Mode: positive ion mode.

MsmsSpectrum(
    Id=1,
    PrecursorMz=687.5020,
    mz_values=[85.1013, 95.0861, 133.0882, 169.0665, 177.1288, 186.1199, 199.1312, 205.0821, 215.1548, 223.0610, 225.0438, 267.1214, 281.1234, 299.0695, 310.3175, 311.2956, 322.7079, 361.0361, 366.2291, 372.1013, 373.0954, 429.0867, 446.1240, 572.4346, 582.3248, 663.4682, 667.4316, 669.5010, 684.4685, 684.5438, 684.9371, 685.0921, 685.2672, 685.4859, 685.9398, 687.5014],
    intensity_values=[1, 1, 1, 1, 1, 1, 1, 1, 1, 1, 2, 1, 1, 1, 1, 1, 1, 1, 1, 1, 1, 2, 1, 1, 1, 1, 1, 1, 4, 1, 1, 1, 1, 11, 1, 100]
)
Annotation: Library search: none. No confident formula. Small ions: 95.0861 C7H11+, 85.1013 C6H13+. Retention 506 s.

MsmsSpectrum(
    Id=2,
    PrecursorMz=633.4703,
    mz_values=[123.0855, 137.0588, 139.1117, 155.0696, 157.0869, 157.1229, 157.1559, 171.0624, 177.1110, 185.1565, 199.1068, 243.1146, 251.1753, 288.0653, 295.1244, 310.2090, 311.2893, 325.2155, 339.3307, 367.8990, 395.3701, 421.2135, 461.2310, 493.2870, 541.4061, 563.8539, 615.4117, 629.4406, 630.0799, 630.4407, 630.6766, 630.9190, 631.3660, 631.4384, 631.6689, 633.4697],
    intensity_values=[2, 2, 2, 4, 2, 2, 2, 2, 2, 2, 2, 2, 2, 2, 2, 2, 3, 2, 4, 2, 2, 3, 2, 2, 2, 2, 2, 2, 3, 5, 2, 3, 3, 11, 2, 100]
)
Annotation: Tentative composition C38H65O7+. A better scan would help confirm this. Retention 507 s.

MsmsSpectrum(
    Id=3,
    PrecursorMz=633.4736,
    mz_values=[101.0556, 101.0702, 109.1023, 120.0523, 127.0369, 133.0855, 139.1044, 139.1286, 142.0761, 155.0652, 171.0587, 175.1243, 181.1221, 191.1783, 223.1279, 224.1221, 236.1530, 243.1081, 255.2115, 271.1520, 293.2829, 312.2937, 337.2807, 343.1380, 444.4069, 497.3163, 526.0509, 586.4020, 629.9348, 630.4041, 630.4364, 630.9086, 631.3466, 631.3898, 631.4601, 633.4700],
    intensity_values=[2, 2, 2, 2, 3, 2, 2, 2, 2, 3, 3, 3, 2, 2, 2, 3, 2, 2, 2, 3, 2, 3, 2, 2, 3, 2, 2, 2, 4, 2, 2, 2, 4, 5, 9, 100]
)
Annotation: Tentative composition C38H65O7+. A better scan would help confirm this. Retention 507 s.

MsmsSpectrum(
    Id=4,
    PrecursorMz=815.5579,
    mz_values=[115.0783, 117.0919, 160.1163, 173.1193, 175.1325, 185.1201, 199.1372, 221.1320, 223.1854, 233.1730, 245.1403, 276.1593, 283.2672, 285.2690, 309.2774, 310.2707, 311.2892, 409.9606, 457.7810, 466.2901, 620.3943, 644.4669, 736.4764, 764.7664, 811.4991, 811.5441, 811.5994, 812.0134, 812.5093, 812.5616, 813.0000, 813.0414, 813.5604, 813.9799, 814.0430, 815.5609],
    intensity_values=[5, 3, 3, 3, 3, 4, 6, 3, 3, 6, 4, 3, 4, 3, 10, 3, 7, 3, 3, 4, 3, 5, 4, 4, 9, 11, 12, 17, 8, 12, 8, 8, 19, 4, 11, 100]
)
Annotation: Tentative composition C42H82NNaO10P+. The selected precursor is its M+1 isotope peak. Retention 508 s.

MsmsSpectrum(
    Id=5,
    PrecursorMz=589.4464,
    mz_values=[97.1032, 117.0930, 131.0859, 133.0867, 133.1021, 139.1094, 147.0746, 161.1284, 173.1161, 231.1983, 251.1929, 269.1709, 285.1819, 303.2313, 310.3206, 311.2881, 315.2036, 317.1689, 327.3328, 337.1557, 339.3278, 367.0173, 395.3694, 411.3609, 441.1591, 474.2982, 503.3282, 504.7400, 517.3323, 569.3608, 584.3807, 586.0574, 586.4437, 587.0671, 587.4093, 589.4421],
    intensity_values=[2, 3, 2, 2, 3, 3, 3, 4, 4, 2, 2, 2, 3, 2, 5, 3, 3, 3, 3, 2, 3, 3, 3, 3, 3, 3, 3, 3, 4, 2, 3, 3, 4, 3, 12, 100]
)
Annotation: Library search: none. No confident formula. Small ions: 161.1284 C7H17N2O2+, 131.0859 C10H11+. Retention 509 s.

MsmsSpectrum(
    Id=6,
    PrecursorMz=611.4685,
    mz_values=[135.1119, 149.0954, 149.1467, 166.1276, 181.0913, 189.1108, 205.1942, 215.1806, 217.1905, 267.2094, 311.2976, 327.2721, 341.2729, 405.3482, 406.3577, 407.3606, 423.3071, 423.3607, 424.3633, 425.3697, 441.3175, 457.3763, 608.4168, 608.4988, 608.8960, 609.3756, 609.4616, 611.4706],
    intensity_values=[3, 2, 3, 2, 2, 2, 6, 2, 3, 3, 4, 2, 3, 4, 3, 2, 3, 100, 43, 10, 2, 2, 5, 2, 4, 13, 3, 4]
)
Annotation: Ion C39H63O5+, likely [M+H]+ of C39H62O5; structure open. Class: Prenol lipids. A better scan would help confirm this. Retention 511 s.
Peaks: 205.1942 C15H25+ | 423.3607 C30H47O+ | 611.4706 precursor

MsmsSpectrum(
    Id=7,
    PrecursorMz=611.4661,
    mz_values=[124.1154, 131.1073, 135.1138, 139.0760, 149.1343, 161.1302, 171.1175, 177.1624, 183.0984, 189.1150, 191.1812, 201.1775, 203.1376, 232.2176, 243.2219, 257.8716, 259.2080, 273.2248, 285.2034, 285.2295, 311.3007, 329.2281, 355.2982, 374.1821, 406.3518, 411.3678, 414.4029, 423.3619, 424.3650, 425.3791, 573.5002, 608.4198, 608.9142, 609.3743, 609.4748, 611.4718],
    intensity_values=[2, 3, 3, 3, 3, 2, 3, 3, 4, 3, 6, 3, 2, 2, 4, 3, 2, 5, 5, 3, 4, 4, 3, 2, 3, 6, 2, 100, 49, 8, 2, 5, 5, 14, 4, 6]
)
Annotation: Ion C39H63O5+, likely [M+H]+ of C39H62O5; structure open. Class: Prenol lipids. A better scan would help confirm this. Retention 513 s.
Peaks: 423.3619 C30H47O+ | 425.3791 C30H49O+ | 611.4718 precursor

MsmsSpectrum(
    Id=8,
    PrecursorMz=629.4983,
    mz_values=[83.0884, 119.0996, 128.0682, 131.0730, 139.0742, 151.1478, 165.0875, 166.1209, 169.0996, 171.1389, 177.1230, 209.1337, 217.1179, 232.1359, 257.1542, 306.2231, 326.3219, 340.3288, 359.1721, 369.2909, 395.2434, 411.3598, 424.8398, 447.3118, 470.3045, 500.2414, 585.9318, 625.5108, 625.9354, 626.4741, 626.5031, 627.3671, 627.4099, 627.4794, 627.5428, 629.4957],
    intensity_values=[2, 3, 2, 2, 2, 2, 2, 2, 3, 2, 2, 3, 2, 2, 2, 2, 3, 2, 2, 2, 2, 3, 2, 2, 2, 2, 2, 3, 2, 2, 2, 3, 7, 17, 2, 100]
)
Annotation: Tentative composition C36H69O8+. Retention 518 s.

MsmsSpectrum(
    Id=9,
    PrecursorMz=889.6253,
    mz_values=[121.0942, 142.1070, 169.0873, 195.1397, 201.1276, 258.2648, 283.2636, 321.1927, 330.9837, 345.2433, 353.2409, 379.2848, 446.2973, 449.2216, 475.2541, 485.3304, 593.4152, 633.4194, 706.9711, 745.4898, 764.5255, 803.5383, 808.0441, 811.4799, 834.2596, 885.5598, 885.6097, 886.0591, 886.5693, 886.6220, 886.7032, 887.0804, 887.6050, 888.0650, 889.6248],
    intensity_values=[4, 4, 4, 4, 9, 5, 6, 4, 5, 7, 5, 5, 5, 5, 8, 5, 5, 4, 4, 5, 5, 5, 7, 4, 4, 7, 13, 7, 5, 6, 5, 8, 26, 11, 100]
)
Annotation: Tentative composition C46H90NaO14+. A better scan would help confirm this. Retention 519 s.

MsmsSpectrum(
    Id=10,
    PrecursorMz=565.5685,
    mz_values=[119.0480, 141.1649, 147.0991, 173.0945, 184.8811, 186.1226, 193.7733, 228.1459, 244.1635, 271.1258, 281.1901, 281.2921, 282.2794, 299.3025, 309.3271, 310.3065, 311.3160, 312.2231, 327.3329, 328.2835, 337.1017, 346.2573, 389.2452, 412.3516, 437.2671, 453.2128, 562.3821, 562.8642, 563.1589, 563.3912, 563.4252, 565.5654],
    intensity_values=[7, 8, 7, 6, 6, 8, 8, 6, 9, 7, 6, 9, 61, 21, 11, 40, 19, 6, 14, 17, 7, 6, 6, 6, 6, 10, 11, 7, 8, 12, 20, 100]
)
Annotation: The ion is C36H73N2O2+. A better scan would help confirm this. Retention 520 s.

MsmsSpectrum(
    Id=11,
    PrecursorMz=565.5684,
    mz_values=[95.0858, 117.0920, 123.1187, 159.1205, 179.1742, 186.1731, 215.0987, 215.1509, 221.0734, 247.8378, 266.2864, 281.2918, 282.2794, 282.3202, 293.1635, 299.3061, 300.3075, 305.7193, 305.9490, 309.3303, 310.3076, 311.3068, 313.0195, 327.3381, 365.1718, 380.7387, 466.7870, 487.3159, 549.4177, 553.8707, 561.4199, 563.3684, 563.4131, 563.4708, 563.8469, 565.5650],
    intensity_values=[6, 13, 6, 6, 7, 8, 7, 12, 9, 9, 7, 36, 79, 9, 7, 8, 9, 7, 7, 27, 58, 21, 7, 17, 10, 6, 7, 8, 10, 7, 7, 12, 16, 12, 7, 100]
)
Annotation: The ion is C36H73N2O2+. A better scan would help confirm this. Retention 520 s.

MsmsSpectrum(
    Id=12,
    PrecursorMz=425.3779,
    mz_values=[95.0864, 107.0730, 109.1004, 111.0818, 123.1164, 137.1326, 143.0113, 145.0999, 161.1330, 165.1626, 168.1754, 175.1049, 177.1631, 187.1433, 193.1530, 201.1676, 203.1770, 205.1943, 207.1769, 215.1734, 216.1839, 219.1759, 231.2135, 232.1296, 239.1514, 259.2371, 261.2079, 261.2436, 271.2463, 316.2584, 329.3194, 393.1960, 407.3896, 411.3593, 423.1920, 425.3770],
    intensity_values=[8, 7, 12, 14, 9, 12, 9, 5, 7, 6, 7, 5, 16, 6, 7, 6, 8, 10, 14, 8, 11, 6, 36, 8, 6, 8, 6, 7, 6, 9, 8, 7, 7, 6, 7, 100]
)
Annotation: Tentative composition C30H49O+. Retention 523 s.

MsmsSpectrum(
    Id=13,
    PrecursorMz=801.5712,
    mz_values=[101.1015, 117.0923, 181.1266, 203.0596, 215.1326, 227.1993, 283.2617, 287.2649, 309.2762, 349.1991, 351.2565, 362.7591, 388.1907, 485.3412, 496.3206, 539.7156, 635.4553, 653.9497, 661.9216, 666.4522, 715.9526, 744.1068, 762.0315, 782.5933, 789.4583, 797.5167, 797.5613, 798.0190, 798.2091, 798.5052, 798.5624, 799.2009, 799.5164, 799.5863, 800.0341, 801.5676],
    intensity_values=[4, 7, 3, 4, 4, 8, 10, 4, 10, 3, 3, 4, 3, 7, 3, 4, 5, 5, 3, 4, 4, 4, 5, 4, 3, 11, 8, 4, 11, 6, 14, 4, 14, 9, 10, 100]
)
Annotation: Tentative composition C42H82NaO12+. A better scan would help confirm this. Retention 524 s.

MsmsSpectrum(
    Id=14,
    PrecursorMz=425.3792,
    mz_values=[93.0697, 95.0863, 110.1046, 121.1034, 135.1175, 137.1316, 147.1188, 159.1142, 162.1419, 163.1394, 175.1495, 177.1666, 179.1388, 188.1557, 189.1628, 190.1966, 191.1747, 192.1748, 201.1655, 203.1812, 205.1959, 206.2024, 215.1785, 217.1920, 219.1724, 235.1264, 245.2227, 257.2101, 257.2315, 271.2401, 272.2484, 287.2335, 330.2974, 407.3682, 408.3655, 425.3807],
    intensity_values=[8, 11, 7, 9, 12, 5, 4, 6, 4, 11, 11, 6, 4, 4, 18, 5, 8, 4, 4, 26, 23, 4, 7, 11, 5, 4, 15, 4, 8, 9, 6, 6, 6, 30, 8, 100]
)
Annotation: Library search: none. No confident formula. Mass differences fit H2O to 407.3682. Small ions: 137.1316 C10H17+, 93.0697 C7H9+. Retention 529 s.

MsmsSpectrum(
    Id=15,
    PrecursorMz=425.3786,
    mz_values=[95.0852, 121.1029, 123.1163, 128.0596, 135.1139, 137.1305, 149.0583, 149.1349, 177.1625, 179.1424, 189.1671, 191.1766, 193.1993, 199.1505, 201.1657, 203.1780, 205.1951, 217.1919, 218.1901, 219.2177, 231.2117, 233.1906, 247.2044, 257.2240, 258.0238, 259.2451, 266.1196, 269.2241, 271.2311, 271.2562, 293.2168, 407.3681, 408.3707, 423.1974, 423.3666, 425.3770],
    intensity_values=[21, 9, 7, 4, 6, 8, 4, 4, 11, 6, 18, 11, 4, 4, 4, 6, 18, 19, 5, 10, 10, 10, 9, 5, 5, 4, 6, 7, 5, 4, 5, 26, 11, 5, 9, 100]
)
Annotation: The ion is C30H49O+. Retention 530 s.

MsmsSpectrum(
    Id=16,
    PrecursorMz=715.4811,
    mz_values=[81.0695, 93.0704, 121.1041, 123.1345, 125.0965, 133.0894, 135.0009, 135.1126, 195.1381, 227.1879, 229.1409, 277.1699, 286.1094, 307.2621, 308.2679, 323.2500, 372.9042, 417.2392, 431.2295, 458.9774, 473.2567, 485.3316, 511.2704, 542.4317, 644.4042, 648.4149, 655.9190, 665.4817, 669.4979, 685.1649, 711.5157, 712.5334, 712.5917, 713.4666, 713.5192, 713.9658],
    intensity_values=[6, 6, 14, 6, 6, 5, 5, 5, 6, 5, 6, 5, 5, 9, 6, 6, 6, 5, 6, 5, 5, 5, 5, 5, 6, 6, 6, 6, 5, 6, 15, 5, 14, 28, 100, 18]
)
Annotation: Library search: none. No confident formula. Small ions: 125.0965 C8H13O+, 93.0704 C7H9+, 81.0695 C6H9+. Retention 532 s.
